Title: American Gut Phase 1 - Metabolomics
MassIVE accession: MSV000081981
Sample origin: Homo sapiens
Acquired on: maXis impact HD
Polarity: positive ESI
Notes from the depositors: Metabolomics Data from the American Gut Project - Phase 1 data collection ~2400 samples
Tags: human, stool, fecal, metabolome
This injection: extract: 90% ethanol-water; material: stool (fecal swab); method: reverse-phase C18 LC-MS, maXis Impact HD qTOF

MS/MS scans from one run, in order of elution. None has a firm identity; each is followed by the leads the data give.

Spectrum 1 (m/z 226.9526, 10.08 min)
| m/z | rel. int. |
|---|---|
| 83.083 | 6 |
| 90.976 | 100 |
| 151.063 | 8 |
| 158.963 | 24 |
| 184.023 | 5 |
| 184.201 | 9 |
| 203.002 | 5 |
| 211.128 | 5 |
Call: Reads as salt cluster ion (C3HO4F3Na3+). Estimated probability 0.97.

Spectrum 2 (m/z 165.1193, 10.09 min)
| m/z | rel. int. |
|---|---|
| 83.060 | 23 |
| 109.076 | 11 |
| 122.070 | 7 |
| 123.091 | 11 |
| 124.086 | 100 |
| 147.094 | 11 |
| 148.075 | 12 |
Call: No confident match or formula.

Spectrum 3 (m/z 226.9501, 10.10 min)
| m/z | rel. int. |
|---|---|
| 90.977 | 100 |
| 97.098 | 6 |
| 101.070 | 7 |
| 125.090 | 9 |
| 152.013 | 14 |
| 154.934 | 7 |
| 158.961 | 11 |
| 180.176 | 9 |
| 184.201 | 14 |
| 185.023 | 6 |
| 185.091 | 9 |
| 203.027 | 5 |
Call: Reads as salt cluster ion (C3H3O6Na4+). Estimated probability 0.97.
